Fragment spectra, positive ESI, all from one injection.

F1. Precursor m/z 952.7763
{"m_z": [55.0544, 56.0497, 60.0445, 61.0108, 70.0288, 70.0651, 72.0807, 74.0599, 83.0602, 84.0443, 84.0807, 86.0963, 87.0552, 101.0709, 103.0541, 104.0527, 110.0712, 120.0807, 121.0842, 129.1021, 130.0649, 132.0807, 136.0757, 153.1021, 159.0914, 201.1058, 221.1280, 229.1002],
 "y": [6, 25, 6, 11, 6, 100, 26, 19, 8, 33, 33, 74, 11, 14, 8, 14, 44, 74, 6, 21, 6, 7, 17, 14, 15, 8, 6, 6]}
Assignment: By mass alone: 159.0914 C10H11N2+, 153.1021 C8H13N2O+, 136.0757 C8H10NO+, 132.0807 C9H10N+, 130.0649 C9H8N+, 110.0712 C5H8N3+, 103.0541 C8H7+, 101.0709 C4H9N2O+, 87.0552 C3H7N2O+, 86.0963 C5H12N+, 84.0807 C5H10N+, 84.0443 C4H6NO+, 83.0602 C4H7N2+, 74.0599 C3H8NO+, 72.0807 C4H10N+, 70.0651 C4H8N+, 70.0288 C3H4NO+, 60.0445 C2H6NO+, 56.0497 C3H6N+, 55.0544 C4H7+. Commonly read as 136.0757 (tyrosine immonium), 110.0712 (histidine immonium), 86.0963 (leucine or isoleucine immonium), though other structures fit. RT 5.0 min.

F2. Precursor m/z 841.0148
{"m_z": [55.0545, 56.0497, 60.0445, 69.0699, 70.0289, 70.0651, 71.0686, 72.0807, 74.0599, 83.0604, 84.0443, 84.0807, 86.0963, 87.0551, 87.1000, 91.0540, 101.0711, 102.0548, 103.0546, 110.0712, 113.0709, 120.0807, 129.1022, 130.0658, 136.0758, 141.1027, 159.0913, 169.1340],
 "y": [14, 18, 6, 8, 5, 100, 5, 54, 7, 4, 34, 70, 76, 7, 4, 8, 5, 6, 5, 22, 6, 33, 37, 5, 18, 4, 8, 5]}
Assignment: By mass alone: 159.0913 C10H11N2+, 136.0758 C8H10NO+, 113.0709 C5H9N2O+, 110.0712 C5H8N3+, 102.0548 C4H8NO2+, 101.0711 C4H9N2O+, 91.0540 C7H7+, 87.0551 C3H7N2O+, 86.0963 C5H12N+, 84.0807 C5H10N+, 84.0443 C4H6NO+, 74.0599 C3H8NO+, 72.0807 C4H10N+, 70.0651 C4H8N+, 70.0289 C3H4NO+, 69.0699 C5H9+, 60.0445 C2H6NO+, 56.0497 C3H6N+, 55.0545 C4H7+. Commonly read as 136.0758 (tyrosine immonium), 110.0712 (histidine immonium), 86.0963 (leucine or isoleucine immonium), though other structures fit. RT 5.0 min.

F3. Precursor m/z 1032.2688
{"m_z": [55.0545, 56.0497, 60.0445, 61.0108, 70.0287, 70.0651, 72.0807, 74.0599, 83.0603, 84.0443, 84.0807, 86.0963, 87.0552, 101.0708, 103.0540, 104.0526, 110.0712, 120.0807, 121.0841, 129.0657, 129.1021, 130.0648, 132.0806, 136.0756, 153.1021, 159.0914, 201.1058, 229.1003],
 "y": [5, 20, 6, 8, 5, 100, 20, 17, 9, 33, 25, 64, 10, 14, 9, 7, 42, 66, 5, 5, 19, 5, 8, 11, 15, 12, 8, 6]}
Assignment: By mass alone: 159.0914 C10H11N2+, 153.1021 C8H13N2O+, 136.0756 C8H10NO+, 132.0806 C9H10N+, 130.0648 C9H8N+, 129.0657 C5H9N2O2+, 110.0712 C5H8N3+, 103.0540 C8H7+, 101.0708 C4H9N2O+, 87.0552 C3H7N2O+, 86.0963 C5H12N+, 84.0807 C5H10N+, 84.0443 C4H6NO+, 83.0603 C4H7N2+, 74.0599 C3H8NO+, 72.0807 C4H10N+, 70.0651 C4H8N+, 70.0287 C3H4NO+, 60.0445 C2H6NO+, 56.0497 C3H6N+, 55.0545 C4H7+. Commonly read as 110.0712 (histidine immonium), 86.0963 (leucine or isoleucine immonium), 84.0807 (lysine or pipecolate immonium), though other structures fit. RT 5.0 min.

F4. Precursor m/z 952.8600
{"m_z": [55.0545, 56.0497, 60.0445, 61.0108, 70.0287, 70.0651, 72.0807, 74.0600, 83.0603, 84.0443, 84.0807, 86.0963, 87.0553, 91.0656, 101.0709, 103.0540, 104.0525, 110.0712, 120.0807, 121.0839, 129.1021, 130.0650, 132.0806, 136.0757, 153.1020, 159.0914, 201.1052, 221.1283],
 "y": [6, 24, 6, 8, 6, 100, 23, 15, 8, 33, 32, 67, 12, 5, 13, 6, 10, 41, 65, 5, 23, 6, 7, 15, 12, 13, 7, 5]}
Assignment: By mass alone: 159.0914 C10H11N2+, 153.1020 C8H13N2O+, 136.0757 C8H10NO+, 132.0806 C9H10N+, 130.0650 C9H8N+, 110.0712 C5H8N3+, 103.0540 C8H7+, 101.0709 C4H9N2O+, 87.0553 C3H7N2O+, 86.0963 C5H12N+, 84.0807 C5H10N+, 84.0443 C4H6NO+, 83.0603 C4H7N2+, 74.0600 C3H8NO+, 72.0807 C4H10N+, 70.0651 C4H8N+, 70.0287 C3H4NO+, 60.0445 C2H6NO+, 56.0497 C3H6N+, 55.0545 C4H7+. Commonly read as 136.0757 (tyrosine immonium), 110.0712 (histidine immonium), 86.0963 (leucine or isoleucine immonium), though other structures fit. RT 5.0 min.

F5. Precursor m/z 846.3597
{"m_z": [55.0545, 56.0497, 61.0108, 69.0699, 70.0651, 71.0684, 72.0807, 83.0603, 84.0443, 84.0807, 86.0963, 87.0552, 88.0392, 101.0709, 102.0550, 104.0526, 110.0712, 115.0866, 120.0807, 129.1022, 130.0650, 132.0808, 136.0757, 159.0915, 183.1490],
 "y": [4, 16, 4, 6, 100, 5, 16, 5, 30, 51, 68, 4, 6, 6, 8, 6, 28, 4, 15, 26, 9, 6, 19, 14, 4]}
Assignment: By mass alone: 159.0915 C10H11N2+, 136.0757 C8H10NO+, 132.0808 C9H10N+, 130.0650 C9H8N+, 110.0712 C5H8N3+, 102.0550 C4H8NO2+, 101.0709 C4H9N2O+, 88.0392 C3H6NO2+, 86.0963 C5H12N+, 84.0807 C5H10N+, 84.0443 C4H6NO+, 83.0603 C4H7N2+, 72.0807 C4H10N+, 70.0651 C4H8N+, 69.0699 C5H9+, 56.0497 C3H6N+. Commonly read as 136.0757 (tyrosine immonium), 110.0712 (histidine immonium), 86.0963 (leucine or isoleucine immonium), though other structures fit. RT 5.0 min.

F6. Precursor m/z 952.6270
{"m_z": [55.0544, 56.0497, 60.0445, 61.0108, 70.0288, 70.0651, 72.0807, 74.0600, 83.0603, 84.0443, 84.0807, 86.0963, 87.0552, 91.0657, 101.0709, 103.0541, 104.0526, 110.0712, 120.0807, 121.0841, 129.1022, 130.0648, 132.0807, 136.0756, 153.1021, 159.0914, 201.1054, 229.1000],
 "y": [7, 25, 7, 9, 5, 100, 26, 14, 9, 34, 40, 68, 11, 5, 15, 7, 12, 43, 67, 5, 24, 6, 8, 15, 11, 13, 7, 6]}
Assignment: By mass alone: 159.0914 C10H11N2+, 153.1021 C8H13N2O+, 136.0756 C8H10NO+, 132.0807 C9H10N+, 130.0648 C9H8N+, 110.0712 C5H8N3+, 103.0541 C8H7+, 101.0709 C4H9N2O+, 87.0552 C3H7N2O+, 86.0963 C5H12N+, 84.0807 C5H10N+, 84.0443 C4H6NO+, 83.0603 C4H7N2+, 74.0600 C3H8NO+, 72.0807 C4H10N+, 70.0651 C4H8N+, 70.0288 C3H4NO+, 60.0445 C2H6NO+, 56.0497 C3H6N+, 55.0544 C4H7+. Commonly read as 110.0712 (histidine immonium), 86.0963 (leucine or isoleucine immonium), 84.0807 (lysine or pipecolate immonium), though other structures fit. RT 5.0 min.

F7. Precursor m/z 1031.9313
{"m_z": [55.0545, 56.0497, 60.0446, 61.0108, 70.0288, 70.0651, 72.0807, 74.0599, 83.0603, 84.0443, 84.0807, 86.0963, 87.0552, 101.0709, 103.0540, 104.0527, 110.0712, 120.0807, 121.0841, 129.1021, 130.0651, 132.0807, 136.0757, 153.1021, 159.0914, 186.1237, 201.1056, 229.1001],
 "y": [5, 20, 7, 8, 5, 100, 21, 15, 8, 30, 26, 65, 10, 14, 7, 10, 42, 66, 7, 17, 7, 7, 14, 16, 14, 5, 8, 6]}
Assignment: By mass alone: 159.0914 C10H11N2+, 153.1021 C8H13N2O+, 136.0757 C8H10NO+, 132.0807 C9H10N+, 130.0651 C9H8N+, 110.0712 C5H8N3+, 103.0540 C8H7+, 101.0709 C4H9N2O+, 87.0552 C3H7N2O+, 86.0963 C5H12N+, 84.0807 C5H10N+, 84.0443 C4H6NO+, 83.0603 C4H7N2+, 74.0599 C3H8NO+, 72.0807 C4H10N+, 70.0651 C4H8N+, 60.0446 C2H6NO+, 56.0497 C3H6N+. Commonly read as 110.0712 (histidine immonium), 86.0963 (leucine or isoleucine immonium), 84.0807 (lysine or pipecolate immonium), though other structures fit. RT 5.0 min.

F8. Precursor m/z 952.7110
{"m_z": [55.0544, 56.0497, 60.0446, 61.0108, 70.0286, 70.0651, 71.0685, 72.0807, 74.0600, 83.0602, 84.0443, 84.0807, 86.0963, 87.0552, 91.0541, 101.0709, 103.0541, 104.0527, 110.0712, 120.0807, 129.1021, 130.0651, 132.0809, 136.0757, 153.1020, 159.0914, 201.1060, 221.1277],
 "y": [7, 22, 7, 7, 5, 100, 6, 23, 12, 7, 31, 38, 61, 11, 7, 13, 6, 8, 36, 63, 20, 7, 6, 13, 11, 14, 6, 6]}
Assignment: By mass alone: 159.0914 C10H11N2+, 153.1020 C8H13N2O+, 136.0757 C8H10NO+, 132.0809 C9H10N+, 130.0651 C9H8N+, 110.0712 C5H8N3+, 103.0541 C8H7+, 101.0709 C4H9N2O+, 91.0541 C7H7+, 87.0552 C3H7N2O+, 86.0963 C5H12N+, 84.0807 C5H10N+, 84.0443 C4H6NO+, 83.0602 C4H7N2+, 74.0600 C3H8NO+, 72.0807 C4H10N+, 70.0651 C4H8N+, 60.0446 C2H6NO+, 56.0497 C3H6N+, 55.0544 C4H7+. Commonly read as 110.0712 (histidine immonium), 86.0963 (leucine or isoleucine immonium), 84.0807 (lysine or pipecolate immonium), though other structures fit. RT 5.0 min.

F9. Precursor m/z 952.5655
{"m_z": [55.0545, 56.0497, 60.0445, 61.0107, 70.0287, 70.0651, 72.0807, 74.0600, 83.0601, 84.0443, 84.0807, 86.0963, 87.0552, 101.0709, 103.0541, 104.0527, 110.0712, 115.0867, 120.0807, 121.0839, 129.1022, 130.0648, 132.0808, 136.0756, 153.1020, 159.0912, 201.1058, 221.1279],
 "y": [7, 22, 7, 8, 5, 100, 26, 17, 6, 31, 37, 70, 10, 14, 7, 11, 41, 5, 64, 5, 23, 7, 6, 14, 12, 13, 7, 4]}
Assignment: By mass alone: 159.0912 C10H11N2+, 153.1020 C8H13N2O+, 136.0756 C8H10NO+, 132.0808 C9H10N+, 130.0648 C9H8N+, 110.0712 C5H8N3+, 103.0541 C8H7+, 101.0709 C4H9N2O+, 87.0552 C3H7N2O+, 86.0963 C5H12N+, 84.0807 C5H10N+, 84.0443 C4H6NO+, 83.0601 C4H7N2+, 74.0600 C3H8NO+, 72.0807 C4H10N+, 70.0651 C4H8N+, 60.0445 C2H6NO+, 56.0497 C3H6N+, 55.0545 C4H7+. Commonly read as 110.0712 (histidine immonium), 86.0963 (leucine or isoleucine immonium), 84.0807 (lysine or pipecolate immonium), though other structures fit. RT 5.0 min.

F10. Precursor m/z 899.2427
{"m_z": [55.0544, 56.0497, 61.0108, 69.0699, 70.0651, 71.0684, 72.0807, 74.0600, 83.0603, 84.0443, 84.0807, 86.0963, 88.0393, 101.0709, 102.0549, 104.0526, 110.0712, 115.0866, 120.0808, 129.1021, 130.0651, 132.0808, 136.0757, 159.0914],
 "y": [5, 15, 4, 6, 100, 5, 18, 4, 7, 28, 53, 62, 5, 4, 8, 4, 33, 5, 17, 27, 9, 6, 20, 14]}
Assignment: By mass alone: 159.0914 C10H11N2+, 136.0757 C8H10NO+, 132.0808 C9H10N+, 130.0651 C9H8N+, 110.0712 C5H8N3+, 102.0549 C4H8NO2+, 86.0963 C5H12N+, 84.0807 C5H10N+, 84.0443 C4H6NO+, 83.0603 C4H7N2+, 72.0807 C4H10N+, 70.0651 C4H8N+, 69.0699 C5H9+, 56.0497 C3H6N+. Commonly read as 136.0757 (tyrosine immonium), 110.0712 (histidine immonium), 86.0963 (leucine or isoleucine immonium), though other structures fit. RT 5.0 min.

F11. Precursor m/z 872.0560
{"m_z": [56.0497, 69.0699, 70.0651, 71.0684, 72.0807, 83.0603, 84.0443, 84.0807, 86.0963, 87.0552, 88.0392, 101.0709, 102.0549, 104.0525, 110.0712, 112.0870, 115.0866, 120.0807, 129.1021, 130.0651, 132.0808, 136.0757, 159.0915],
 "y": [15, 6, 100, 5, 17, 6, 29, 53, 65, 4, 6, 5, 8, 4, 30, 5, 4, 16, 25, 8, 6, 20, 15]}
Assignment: By mass alone: 159.0915 C10H11N2+, 136.0757 C8H10NO+, 132.0808 C9H10N+, 130.0651 C9H8N+, 110.0712 C5H8N3+, 102.0549 C4H8NO2+, 88.0392 C3H6NO2+, 86.0963 C5H12N+, 84.0807 C5H10N+, 84.0443 C4H6NO+, 83.0603 C4H7N2+, 72.0807 C4H10N+, 70.0651 C4H8N+, 69.0699 C5H9+, 56.0497 C3H6N+. Commonly read as 136.0757 (tyrosine immonium), 110.0712 (histidine immonium), 86.0963 (leucine or isoleucine immonium), though other structures fit. RT 5.0 min.

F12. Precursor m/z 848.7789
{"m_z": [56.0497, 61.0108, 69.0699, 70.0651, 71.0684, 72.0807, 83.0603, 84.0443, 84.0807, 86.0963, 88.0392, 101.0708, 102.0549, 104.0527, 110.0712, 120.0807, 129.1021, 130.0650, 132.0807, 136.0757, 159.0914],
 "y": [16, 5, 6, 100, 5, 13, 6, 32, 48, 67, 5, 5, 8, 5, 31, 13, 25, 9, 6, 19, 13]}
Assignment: By mass alone: 159.0914 C10H11N2+, 136.0757 C8H10NO+, 132.0807 C9H10N+, 130.0650 C9H8N+, 110.0712 C5H8N3+, 102.0549 C4H8NO2+, 101.0708 C4H9N2O+, 88.0392 C3H6NO2+, 86.0963 C5H12N+, 84.0807 C5H10N+, 84.0443 C4H6NO+, 83.0603 C4H7N2+, 72.0807 C4H10N+, 70.0651 C4H8N+, 69.0699 C5H9+, 56.0497 C3H6N+. Commonly read as 136.0757 (tyrosine immonium), 110.0712 (histidine immonium), 86.0963 (leucine or isoleucine immonium), though other structures fit. RT 5.0 min.

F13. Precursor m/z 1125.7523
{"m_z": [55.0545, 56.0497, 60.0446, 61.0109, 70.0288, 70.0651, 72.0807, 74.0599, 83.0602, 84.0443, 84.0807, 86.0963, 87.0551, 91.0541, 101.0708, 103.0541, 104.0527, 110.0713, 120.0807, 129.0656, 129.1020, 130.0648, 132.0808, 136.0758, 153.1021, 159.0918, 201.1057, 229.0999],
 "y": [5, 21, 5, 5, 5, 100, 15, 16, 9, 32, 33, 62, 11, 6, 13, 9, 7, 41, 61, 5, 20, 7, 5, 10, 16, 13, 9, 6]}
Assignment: By mass alone: 159.0918 C10H11N2+, 153.1021 C8H13N2O+, 136.0758 C8H10NO+, 132.0808 C9H10N+, 130.0648 C9H8N+, 129.0656 C5H9N2O2+, 110.0713 C5H8N3+, 103.0541 C8H7+, 101.0708 C4H9N2O+, 91.0541 C7H7+, 87.0551 C3H7N2O+, 86.0963 C5H12N+, 84.0807 C5H10N+, 84.0443 C4H6NO+, 83.0602 C4H7N2+, 74.0599 C3H8NO+, 72.0807 C4H10N+, 70.0651 C4H8N+, 56.0497 C3H6N+. Commonly read as 110.0713 (histidine immonium), 86.0963 (leucine or isoleucine immonium), 84.0807 (lysine or pipecolate immonium), though other structures fit. RT 5.0 min.

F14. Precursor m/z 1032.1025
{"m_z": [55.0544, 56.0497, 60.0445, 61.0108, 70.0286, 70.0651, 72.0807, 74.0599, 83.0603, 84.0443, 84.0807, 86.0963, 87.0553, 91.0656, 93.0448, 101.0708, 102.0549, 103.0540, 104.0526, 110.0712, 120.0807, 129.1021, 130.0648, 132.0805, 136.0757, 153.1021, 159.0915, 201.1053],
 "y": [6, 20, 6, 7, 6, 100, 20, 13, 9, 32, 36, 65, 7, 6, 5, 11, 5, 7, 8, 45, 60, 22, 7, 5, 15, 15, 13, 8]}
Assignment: By mass alone: 159.0915 C10H11N2+, 153.1021 C8H13N2O+, 136.0757 C8H10NO+, 132.0805 C9H10N+, 130.0648 C9H8N+, 110.0712 C5H8N3+, 103.0540 C8H7+, 101.0708 C4H9N2O+, 87.0553 C3H7N2O+, 86.0963 C5H12N+, 84.0807 C5H10N+, 84.0443 C4H6NO+, 83.0603 C4H7N2+, 74.0599 C3H8NO+, 72.0807 C4H10N+, 70.0651 C4H8N+, 70.0286 C3H4NO+, 60.0445 C2H6NO+, 56.0497 C3H6N+, 55.0544 C4H7+. Commonly read as 136.0757 (tyrosine immonium), 110.0712 (histidine immonium), 86.0963 (leucine or isoleucine immonium), though other structures fit. RT 5.0 min.

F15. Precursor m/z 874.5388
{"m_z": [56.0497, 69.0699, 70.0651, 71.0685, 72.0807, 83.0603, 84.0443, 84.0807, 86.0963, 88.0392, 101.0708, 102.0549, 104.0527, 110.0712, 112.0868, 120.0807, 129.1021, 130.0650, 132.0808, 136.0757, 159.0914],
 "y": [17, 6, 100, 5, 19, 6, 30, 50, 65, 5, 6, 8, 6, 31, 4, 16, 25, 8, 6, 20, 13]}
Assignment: By mass alone: 159.0914 C10H11N2+, 136.0757 C8H10NO+, 132.0808 C9H10N+, 130.0650 C9H8N+, 110.0712 C5H8N3+, 102.0549 C4H8NO2+, 101.0708 C4H9N2O+, 88.0392 C3H6NO2+, 86.0963 C5H12N+, 84.0807 C5H10N+, 84.0443 C4H6NO+, 83.0603 C4H7N2+, 72.0807 C4H10N+, 70.0651 C4H8N+, 69.0699 C5H9+, 56.0497 C3H6N+. Commonly read as 136.0757 (tyrosine immonium), 110.0712 (histidine immonium), 86.0963 (leucine or isoleucine immonium), though other structures fit. RT 5.0 min.

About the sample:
Organism or sample type: Mus musculus
MS platform: Q Exactive
Preparation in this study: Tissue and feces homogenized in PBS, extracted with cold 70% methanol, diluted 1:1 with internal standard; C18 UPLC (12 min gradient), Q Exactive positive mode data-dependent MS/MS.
Extract: 70% methanol
Genotype: Baat knockout
Material: feces
Dataset: BAAT knockout mouse metabolome
